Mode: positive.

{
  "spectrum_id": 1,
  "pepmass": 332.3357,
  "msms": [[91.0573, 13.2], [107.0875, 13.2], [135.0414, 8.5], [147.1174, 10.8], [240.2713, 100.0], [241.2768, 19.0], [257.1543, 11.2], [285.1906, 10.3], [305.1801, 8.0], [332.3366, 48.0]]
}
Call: No formula scored well. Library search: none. Elutes at 9.6 min.

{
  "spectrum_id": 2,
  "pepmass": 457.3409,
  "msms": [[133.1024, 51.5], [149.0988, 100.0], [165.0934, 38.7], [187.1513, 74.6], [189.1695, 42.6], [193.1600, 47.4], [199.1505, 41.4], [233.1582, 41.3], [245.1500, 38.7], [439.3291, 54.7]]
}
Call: Losses from the precursor: H2O to 439.3291. No formula scored well. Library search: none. Elutes at 9.0 min.

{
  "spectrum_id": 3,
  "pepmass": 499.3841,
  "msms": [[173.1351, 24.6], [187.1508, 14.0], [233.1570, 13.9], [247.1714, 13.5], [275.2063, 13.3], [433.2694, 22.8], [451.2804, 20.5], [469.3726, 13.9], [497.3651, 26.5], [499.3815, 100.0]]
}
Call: Losses from the precursor: CH2O to 469.3726. No formula scored well. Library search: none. Elutes at 10.2 min.

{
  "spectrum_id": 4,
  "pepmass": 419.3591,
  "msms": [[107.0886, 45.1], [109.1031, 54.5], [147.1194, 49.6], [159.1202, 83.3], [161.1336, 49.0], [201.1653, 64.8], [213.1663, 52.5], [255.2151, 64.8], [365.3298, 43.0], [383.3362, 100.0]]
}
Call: Losses from the precursor: 2 H2O to 383.3362. No formula scored well. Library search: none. Elutes at 9.7 min.

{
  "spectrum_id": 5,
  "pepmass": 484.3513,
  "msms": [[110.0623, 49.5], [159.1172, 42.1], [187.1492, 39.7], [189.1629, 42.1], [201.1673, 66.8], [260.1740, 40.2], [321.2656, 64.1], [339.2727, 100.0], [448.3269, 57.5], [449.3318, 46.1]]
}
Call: Losses from the precursor: 2 H2O to 448.3269. Low-mass fragments fit 159.1172 C12H15+. No formula scored well. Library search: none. Elutes at 9.5 min.

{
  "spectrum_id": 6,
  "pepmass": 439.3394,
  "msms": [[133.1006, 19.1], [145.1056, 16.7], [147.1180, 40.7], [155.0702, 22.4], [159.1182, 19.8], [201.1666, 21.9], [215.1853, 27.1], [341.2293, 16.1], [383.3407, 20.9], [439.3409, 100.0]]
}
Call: Low-mass fragments fit 133.1006 C10H13+. No formula scored well. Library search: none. Elutes at 8.3 min.

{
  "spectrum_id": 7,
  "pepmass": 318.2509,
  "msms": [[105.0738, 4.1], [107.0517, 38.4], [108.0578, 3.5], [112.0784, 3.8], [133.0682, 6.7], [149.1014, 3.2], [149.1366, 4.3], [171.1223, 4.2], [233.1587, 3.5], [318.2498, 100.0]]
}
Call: No formula scored well. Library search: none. Elutes at 8.8 min.

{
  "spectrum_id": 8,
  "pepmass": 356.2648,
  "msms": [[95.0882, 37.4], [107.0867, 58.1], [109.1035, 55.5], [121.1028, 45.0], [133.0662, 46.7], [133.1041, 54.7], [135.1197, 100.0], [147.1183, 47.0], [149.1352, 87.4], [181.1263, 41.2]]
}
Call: No formula scored well. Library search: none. Elutes at 9.8 min.

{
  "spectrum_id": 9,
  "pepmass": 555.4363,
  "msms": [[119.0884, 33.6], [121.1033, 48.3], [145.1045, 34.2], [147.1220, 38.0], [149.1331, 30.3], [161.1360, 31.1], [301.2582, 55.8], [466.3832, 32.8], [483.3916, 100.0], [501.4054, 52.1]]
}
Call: Losses from the precursor: 3 H2O to 501.4054. Low-mass fragments fit 149.1331 C11H17+. No formula scored well. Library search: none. Elutes at 9.6 min.

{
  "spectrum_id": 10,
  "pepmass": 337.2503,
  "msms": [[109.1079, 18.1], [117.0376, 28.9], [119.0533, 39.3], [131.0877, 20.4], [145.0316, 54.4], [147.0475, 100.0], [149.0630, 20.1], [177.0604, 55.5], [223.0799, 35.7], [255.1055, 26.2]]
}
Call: No formula scored well. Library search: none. Elutes at 8.3 min.

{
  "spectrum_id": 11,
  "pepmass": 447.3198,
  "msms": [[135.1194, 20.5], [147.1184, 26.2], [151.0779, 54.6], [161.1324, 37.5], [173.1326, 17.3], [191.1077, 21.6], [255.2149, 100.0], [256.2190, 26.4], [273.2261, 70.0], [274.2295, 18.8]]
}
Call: Low-mass fragments fit 173.1326 C13H17+, 161.1324 C12H17+. No formula scored well. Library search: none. Elutes at 9.7 min.

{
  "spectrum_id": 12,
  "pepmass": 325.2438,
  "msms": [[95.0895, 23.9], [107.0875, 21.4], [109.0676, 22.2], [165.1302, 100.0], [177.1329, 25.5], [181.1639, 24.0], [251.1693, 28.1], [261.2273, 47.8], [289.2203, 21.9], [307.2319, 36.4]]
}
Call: Losses from the precursor: H2O to 307.2319, CH2O2 + H2O to 261.2273. No formula scored well. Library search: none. Elutes at 9.0 min.

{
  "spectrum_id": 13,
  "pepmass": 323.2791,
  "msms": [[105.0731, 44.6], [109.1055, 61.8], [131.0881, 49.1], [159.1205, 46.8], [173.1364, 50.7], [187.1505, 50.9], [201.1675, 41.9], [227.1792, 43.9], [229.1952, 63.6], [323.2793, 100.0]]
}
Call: No formula scored well. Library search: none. Elutes at 9.8 min.

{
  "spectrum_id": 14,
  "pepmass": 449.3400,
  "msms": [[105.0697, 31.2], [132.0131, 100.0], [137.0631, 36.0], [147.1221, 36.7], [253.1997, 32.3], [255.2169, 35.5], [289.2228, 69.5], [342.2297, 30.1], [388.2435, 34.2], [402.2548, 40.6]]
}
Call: Low-mass fragments fit 105.0697 C8H9+. No formula scored well. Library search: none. Elutes at 8.3 min.

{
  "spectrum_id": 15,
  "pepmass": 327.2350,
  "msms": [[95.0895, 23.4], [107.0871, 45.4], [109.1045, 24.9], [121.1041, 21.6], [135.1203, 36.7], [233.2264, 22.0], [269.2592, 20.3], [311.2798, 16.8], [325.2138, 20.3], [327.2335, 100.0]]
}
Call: No formula scored well. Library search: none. Elutes at 10.2 min.

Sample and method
Organisms in the study include: Homo sapiens, Rattus norvegicus
Acquired on: maXis
Preparation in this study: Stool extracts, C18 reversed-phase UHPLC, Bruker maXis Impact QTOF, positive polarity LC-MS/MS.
Material: stool
Method: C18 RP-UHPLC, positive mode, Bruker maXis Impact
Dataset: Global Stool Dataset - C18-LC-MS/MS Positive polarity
Keywords: Stool
